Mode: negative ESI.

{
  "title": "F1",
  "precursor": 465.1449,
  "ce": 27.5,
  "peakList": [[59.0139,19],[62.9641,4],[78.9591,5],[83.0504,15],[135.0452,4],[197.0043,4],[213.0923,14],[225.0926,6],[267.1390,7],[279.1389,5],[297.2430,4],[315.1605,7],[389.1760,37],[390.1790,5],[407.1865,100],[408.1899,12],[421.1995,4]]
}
Fragments with one fitting formula: 83.0504 C5H7O-, 59.0139 C2H3O2-.

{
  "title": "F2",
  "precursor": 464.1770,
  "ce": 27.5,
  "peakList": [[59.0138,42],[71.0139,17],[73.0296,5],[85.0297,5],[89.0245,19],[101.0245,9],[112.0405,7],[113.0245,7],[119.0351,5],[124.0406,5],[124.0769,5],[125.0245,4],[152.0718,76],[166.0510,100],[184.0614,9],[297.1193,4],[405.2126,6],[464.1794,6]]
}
Candidate ion formulas, none certain: C19H30NO12-, score 0.83. Fragments with one fitting formula: 152.0718 C8H10NO2-, 89.0245 C3H5O3-, 59.0138 C2H3O2-. Possible markers: 89.0245 (lactate).

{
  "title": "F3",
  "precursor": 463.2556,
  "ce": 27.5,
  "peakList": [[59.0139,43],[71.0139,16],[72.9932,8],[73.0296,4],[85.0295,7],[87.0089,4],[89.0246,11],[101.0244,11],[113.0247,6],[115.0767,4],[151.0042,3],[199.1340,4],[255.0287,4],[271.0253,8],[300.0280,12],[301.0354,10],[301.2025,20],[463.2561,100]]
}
Likely formula C22H40O10 ([M-H]-, ion C22H39O10-). Confidence 0.73.

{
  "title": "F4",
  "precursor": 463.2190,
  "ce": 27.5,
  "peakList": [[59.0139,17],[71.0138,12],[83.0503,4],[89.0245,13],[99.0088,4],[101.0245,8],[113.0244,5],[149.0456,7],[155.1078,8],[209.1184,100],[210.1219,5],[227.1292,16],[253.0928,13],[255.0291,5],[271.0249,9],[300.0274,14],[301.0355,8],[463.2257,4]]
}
Ion formula probably C21H35O11-. This spectrum alone may not be enough to confirm it. Confidence 0.57.

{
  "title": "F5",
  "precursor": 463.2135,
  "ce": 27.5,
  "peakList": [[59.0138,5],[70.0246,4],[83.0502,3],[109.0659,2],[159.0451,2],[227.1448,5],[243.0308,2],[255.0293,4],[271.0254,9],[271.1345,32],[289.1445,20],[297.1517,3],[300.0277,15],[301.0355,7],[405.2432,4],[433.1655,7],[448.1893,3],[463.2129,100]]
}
Fragments with one fitting formula: 109.0659 C7H9O-, 83.0502 C5H7O-, 59.0138 C2H3O2-.

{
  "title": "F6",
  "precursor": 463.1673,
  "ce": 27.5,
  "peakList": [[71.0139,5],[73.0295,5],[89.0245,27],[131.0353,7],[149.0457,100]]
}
Candidate ion formulas, none certain: C26H24FN2O5-, score 0.28. Fragments with one fitting formula: 149.0457 C5H9O5-, 131.0353 C5H7O4-, 89.0245 C3H5O3-. Possible markers: 89.0245 (lactate).

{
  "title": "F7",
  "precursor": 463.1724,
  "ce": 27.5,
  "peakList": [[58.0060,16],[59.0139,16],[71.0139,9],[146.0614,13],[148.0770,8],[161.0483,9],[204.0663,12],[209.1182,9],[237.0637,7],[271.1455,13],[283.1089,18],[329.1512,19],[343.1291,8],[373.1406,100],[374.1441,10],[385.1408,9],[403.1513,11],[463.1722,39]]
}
Ion formula probably C22H27N2O9-. Confidence 0.59.

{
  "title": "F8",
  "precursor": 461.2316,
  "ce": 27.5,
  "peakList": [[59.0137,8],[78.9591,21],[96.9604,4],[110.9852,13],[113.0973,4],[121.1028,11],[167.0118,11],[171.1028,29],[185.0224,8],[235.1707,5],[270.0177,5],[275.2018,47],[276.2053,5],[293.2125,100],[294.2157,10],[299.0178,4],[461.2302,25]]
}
Likely formula C22H39O8P ([M-H]-, ion C22H38O8P-). Class: Glycerophospholipids. Confidence 0.83.
Chance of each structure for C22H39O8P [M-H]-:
CCC=CCC1OC1CC=CCCCCCCCC(=O)OCC(O)COP(=O)(O)OC (in silico) 0.15
CCCCCC(=O)C=CC=CCCCCCCCC(=O)OCC(O)COP(=O)(O)OC (in silico) 0.07
not listed 0.78

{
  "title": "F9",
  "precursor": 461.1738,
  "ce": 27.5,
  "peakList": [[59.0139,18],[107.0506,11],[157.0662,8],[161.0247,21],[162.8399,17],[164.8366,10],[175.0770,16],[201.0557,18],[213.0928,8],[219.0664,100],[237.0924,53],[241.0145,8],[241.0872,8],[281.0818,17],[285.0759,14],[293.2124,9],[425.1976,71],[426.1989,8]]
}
Ion formula probably C25H30ClO6-. Confidence 0.66.

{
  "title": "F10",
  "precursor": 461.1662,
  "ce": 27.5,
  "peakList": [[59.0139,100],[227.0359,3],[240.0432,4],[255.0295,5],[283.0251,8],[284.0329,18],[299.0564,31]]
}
Ion formula probably C20H29O12-. Confidence 0.60.

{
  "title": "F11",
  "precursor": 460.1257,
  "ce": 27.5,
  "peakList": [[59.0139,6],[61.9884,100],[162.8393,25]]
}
Candidate ion formulas, none certain: C22H22NO10-, score 0.80. Fragments with one fitting formula: 59.0139 C2H3O2-.

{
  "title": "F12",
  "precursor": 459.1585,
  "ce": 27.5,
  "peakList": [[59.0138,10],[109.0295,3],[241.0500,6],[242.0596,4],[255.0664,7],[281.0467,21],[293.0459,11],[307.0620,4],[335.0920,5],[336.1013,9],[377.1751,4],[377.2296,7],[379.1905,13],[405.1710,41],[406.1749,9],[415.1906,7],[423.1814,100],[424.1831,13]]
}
Ion formula probably C25H28ClO6-. Confidence 0.59.

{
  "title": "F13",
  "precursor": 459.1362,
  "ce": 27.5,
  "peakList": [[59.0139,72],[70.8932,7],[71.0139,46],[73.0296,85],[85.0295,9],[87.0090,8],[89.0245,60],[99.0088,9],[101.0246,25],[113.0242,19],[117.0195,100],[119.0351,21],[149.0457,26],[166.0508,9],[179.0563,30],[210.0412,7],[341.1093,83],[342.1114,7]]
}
Likely formula C16H28O15 ([M-H]-, ion C16H27O15-). Confidence 0.85.

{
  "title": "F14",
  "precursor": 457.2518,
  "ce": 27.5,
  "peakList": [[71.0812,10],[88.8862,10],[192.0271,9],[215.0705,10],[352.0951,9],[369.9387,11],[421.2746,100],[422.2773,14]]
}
Ion formula probably C28H38ClO3-. Confidence 0.79.

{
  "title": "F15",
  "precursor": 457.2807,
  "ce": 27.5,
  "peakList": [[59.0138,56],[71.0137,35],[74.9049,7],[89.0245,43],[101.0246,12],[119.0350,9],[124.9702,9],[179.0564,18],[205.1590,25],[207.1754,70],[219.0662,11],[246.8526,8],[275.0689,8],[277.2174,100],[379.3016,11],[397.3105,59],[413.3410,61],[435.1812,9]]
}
Neutral losses: C6H12O6 to 277.2174. Fragments with one fitting formula: 89.0245 C3H5O3-, 71.0137 C3H3O2-, 59.0138 C2H3O2-. Possible markers: 89.0245 (lactate).

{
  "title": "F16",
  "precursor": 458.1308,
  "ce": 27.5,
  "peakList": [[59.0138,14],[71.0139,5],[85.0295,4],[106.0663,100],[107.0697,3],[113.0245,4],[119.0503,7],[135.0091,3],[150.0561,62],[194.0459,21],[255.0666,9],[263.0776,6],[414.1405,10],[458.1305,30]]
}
Fragments with one fitting formula: 106.0663 C7H8N-, 71.0139 C3H3O2-, 59.0138 C2H3O2-.

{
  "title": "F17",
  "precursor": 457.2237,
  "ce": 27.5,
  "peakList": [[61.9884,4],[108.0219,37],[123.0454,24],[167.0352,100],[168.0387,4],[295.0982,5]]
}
Likely formula C26H34O7 ([M-H]-, ion C26H33O7-). Confidence 0.87.

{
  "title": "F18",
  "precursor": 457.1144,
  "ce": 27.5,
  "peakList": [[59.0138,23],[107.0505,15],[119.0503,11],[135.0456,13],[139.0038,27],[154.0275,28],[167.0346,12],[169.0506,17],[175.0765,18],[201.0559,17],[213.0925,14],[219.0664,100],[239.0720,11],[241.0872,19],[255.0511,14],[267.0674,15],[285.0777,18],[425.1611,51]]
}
Ion formula probably C23H21O10-. Confidence 0.83.

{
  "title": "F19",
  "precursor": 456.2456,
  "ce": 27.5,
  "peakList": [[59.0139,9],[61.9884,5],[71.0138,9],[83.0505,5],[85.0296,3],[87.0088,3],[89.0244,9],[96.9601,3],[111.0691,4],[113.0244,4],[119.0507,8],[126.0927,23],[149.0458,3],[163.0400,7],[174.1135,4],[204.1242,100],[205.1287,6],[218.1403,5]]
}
Ion formula probably C19H38NO11-. Confidence 0.75.

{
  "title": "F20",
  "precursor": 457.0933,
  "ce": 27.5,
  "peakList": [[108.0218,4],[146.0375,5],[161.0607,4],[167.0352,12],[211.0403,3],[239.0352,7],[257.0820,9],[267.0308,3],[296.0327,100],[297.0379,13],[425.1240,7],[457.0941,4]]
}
Candidate ion formulas, none certain: C26H17O8-, score 0.88. The first would be C26H18O8 as [M-H]-.

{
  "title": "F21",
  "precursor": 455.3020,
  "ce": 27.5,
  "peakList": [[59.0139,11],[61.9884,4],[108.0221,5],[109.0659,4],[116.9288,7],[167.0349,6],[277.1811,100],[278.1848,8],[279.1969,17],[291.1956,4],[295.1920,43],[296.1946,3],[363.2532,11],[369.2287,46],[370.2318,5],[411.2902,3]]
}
Likely formula C25H44O7 ([M-H]-, ion C25H43O7-). Confidence 0.81.

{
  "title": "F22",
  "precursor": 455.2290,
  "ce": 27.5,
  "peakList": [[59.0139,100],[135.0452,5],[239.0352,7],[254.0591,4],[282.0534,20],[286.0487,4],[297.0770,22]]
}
Candidate ion formulas, none certain: C23H35O9-, score 0.67. The first would be C23H36O9 as [M-H]-. Fragments with one fitting formula: 59.0139 C2H3O2-.

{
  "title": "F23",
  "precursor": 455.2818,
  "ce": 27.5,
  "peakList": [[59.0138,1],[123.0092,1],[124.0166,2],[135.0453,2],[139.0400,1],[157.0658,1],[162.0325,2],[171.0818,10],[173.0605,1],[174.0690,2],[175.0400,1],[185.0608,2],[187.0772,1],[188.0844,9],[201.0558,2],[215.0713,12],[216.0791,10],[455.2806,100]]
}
Likely formula C28H40O5 ([M-H]-, ion C28H39O5-). Confidence 0.86.

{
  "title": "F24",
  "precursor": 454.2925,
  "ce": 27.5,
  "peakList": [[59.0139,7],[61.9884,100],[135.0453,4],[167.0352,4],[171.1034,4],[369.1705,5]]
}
Candidate ion formulas, none certain: C23H40N3O6-, score 0.49. Fragments with one fitting formula: 59.0139 C2H3O2-.

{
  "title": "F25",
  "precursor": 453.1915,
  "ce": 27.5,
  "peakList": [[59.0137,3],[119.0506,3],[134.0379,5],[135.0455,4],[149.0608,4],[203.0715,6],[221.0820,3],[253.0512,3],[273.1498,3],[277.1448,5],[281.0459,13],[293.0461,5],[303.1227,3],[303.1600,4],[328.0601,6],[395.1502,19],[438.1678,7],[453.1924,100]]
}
Candidate ion formulas, none certain: C26H29O7-, score 0.78. The first would be C26H30O7 as [M-H]-. Fragments with one fitting formula: 59.0137 C2H3O2-.

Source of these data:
Source given for the study: Amorpha fruticosa
Instrument: Q Exactive
Data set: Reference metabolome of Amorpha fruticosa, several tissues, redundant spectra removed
